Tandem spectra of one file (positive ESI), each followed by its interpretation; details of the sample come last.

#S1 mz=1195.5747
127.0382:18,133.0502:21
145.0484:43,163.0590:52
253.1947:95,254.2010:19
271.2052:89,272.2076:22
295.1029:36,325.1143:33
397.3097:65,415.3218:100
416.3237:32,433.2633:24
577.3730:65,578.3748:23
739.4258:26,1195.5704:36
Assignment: [M+H]+ of C56H90O27; a weak lead is CC1=C(CCC(C)COC2OC(CO)C(O)C(O)C2O)OC2CC3C4CC=C5CC(OC6OC(CO)C(OC7OC(CO)C(O)C(OC8OCC(O)C(O)C8O)C7OC7OC(CO)C(O)C(O)C7O)C(O)C6O)CCC5(C)C4CCC3(C)C12 or something close to it. Likely class: Steroids and steroid derivatives. (p = 0.52). RT = 274 s.
Structure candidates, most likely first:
  0.40 CC1=C(CCC(C)COC2OC(CO)C(O)C(O)C2O)OC2CC3C4CC=C5CC(OC6OC(CO)C(OC7OC(CO)C(O)C(OC8OCC(O)C(O)C8O)C7OC7OC(CO)C(O)C(O)C7O)C(O)C6O)CCC5(C)C4CCC3(C)C12 as [M+H]+
  0.10 CC(CCC1(O)OC2CC3C4CC=C5CC(OC6OC(CO)C(OC7OC(COC8OCC(O)C(O)C8O)C(OC8OC(CO)C(O)C(O)C8O)C(O)C7O)C(O)C6O)CCC5(C)C4CCC3(C)C2C1C)COC1OC(CO)C(O)C(O)C1O as [M+H-H2O]+
  0.50 other
Assigned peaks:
  m/z 127.0382 C6H7O3+
  m/z 133.0502 C5H9O4+
  m/z 145.0484 C6H9O4+
  m/z 163.0590 C6H11O5+
  m/z 253.1947 C19H25+
  m/z 271.2052 C19H27O+
  m/z 295.1029 C11H19O9+
  m/z 397.3097 C27H41O2+
  m/z 415.3218 C27H43O3+
  m/z 739.4258 C39H63O13+
  m/z 1195.5704 C56H91O27+ (precursor)

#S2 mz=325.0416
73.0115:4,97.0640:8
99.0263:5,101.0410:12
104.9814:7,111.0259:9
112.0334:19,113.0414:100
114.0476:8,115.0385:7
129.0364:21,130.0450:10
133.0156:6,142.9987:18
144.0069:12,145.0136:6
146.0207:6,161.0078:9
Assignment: By mass alone: 115.0385 C5H7O3+. Ranked ion formulas (unconfirmed): C12H13N4O3S2+ (77% of fragment height). RT = 334 s

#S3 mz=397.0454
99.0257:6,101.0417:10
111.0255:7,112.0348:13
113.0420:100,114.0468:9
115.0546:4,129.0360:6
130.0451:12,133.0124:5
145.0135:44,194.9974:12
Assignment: By mass alone: 145.0135 C5H5O5+. Ranked ion formulas (unconfirmed): C12H18N2O9PS+ (97% of fragment height); C14H13N4O8S+ (90% of fragment height). RT = 317 s

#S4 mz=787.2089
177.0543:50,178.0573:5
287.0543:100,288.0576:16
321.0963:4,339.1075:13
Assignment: [M+H]+ of C37H38O19; a weak lead is COc1cc(C=CC(=O)OCC2OC(Oc3c(-c4ccc(O)cc4)oc4cc(OC5OC(CO)C(O)C(O)C5O)cc(O)c4c3=O)C(O)C(O)C2O)ccc1O or something close to it. Likely class: Flavonoids. (p = 0.53). RT = 275 s.
Structure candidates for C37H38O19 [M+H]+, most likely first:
  0.09 COc1cc(C=CC(=O)OCC2OC(OC3C(Oc4c(-c5ccc(O)cc5)oc5cc(O)cc(O)c5c4=O)OC(CO)C(O)C3O)C(O)C(O)C2O)ccc1O
  0.05 COc1cc(C=CC(=O)OCC2OC(Oc3c(-c4ccc(O)cc4)oc4cc(OC5OC(CO)C(O)C(O)C5O)cc(O)c4c3=O)C(O)C(O)C2O)ccc1O
  0.05 COc1cc(C=CC(=O)OC2C(Oc3cc(O)c4c(=O)c(OC5OC(CO)C(O)C(O)C5O)c(-c5ccc(O)cc5)oc4c3)OC(CO)C(O)C2O)ccc1O
  0.04 Allivictoside F, COc1cc(C=CC(=O)OC2C(Oc3c(-c4ccc(O)cc4)oc4cc(OC5OC(CO)C(O)C(O)C5O)cc(O)c4c3=O)OC(CO)C(O)C2O)ccc1O
  0.77 other
Assigned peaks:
  m/z 177.0543 C10H9O3+
  m/z 287.0543 C15H11O6+
  m/z 321.0963 C16H17O7+
  m/z 339.1075 C16H19O8+

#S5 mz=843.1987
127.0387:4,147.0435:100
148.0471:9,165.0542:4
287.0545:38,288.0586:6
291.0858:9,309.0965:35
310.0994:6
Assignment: [M+H]+ of C39H38O21; a weak lead is O=C(O)CC(=O)OCC1OC(Oc2c(-c3ccc(O)cc3)oc3cc(O)cc(O)c3c2=O)C(OC2OC(CO)C(O)C(O)C2OC(=O)C=Cc2ccc(O)cc2)C(O)C1O or something close to it. Likely class: Flavonoids. (p = 0.52). RT = 276 s.
Structure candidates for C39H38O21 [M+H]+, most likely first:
  0.07 O=C(O)CC(=O)OCC1OC(Oc2cc(=O)cc3oc(-c4ccc(O)c(O)c4)c(OC4OC(COC(=O)C=Cc5ccc(O)cc5)C(O)C(O)C4O)cc2-3)C(O)C(O)C1O
  0.04 O=C(O)CC(=O)OCC1OC(Oc2c(-c3ccc(O)cc3)oc3cc(O)cc(O)c3c2=O)C(OC2OC(CO)C(O)C(O)C2OC(=O)C=Cc2ccc(O)cc2)C(O)C1O
  0.89 other
Assigned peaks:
  m/z 127.0387 C6H7O3+
  m/z 147.0435 C9H7O2+
  m/z 165.0542 C9H9O3+
  m/z 287.0545 C15H11O6+
  m/z 291.0858 C15H15O6+
  m/z 309.0965 C15H17O7+

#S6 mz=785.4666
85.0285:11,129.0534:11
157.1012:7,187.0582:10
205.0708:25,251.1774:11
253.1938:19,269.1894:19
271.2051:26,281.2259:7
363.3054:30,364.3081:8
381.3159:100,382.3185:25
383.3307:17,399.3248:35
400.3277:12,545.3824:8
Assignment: C41H69O14+; most likely C41H68O14 as [M+H]+. No structure assigned. Likely class: Steroids and steroid derivatives. (p = 0.82). RT = 294 s.
Assigned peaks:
  m/z 85.0285 C4H5O2+
  m/z 129.0534 C6H9O3+
  m/z 157.1012 C12H13+
  m/z 205.0708 C8H13O6+
  m/z 253.1938 C19H25+
  m/z 269.1894 C19H25O+
  m/z 271.2051 C19H27O+
  m/z 281.2259 C21H29+
  m/z 363.3054 C27H39+
  m/z 381.3159 C27H41O+
  m/z 383.3307 C27H43O+
  m/z 399.3248 C27H43O2+
  m/z 545.3824 C33H53O6+

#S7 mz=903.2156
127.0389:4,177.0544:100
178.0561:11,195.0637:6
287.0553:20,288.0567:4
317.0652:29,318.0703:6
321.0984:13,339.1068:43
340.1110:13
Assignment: Tentative composition C41H43O23+. This scan alone may not settle the call. (p = 0.75). RT = 282 s.
Assigned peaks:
  m/z 127.0389 C6H7O3+
  m/z 177.0544 C10H9O3+
  m/z 287.0553 C15H11O6+
  m/z 317.0652 C16H13O7+
  m/z 339.1068 C16H19O8+

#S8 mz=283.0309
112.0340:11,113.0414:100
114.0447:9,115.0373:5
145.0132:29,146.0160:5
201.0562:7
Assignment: By mass alone: 145.0132 C5H5O5+. Ranked ion formulas (unconfirmed): C10H11N4O2S2+ (70% of fragment height). RT = 295 s

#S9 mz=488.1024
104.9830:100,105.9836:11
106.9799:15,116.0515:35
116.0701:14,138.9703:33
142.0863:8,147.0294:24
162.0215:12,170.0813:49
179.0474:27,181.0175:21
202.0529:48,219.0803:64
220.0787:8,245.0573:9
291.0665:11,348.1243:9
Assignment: By mass alone: 170.0813 C8H12NO3+, 142.0863 C7H12NO2+, 116.0701 C5H10NO2+. RT = 297 s

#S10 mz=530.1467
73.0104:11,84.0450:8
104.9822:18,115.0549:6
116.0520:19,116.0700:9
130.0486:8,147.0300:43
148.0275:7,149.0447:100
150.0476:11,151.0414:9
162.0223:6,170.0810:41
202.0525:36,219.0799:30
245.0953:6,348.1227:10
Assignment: Reads as siloxane background ion. (p = 0.95). RT = 321 s

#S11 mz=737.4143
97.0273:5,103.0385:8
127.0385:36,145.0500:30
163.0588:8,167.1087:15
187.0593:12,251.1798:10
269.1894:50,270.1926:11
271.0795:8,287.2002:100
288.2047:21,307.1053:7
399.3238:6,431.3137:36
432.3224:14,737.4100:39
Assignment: By mass alone: 127.0385 C6H7O3+, 103.0385 C4H7O3+. RT = 301 s

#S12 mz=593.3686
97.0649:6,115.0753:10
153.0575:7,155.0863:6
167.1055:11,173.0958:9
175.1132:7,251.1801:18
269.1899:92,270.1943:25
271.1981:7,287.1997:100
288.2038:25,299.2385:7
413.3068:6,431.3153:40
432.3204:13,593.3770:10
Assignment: Neutral losses: C6H10O5 to 431.3153. By mass alone: 115.0753 C6H11O2+, 97.0649 C6H9O+. RT = 292 s

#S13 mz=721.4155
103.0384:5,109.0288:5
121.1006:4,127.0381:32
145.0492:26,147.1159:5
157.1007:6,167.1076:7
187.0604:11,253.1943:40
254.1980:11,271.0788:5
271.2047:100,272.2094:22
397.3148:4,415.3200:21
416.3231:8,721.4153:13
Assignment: Tentative composition C39H61O12+. Likely class: Steroids and steroid derivatives. (p = 0.85). RT = 335 s.
Assigned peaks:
  m/z 103.0384 C4H7O3+
  m/z 109.0288 C6H5O2+
  m/z 121.1006 C9H13+
  m/z 127.0381 C6H7O3+
  m/z 145.0492 C6H9O4+
  m/z 147.1159 C11H15+
  m/z 157.1007 C12H13+
  m/z 187.0604 C8H11O5+
  m/z 253.1943 C19H25+
  m/z 271.2047 C19H27O+
  m/z 415.3200 C27H43O3+
  m/z 721.4153 C39H61O12+ (precursor)

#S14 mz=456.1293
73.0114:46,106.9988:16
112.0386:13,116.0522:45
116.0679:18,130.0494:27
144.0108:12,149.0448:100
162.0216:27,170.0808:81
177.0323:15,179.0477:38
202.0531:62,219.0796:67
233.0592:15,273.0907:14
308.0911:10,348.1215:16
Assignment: Tentative composition C16H30N3O6S3+. Likely class: Carboxylic acids and derivatives. (p = 0.69). RT = 275 s.
Assigned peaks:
  m/z 73.0114 C3H5S+
  m/z 106.9988 C3H7S2+
  m/z 112.0386 C5H6NO2+
  m/z 116.0522 C5H10NS+
  m/z 130.0494 C5H8NO3+
  m/z 144.0108 C5H6NO2S+
  m/z 162.0216 C5H8NO3S+
  m/z 170.0808 C8H12NO3+
  m/z 179.0477 C5H11N2O3S+
  m/z 202.0531 C8H12NO3S+
  m/z 273.0907 C11H17N2O4S+

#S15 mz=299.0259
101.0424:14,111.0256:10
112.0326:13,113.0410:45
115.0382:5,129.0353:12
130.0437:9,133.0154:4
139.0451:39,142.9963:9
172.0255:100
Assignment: Unknown. RT = 277 s

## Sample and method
Source given for the study: food metagenome
Acquired on: maXis
Preparation in this study: Standard ethanol extraction; C18 reversed-phase UHPLC; Bruker maXis Impact QTOF, positive polarity LC-MS/MS.
This injection: extract: ethanol; material: leek; method: C18 RP-UHPLC, positive mode, maXis Impact
Dataset: GFOP - Food - Plate20 fruit/veg
Tags: Global FoodOmics, GFOP, food, fruit, vegetable, metabolome
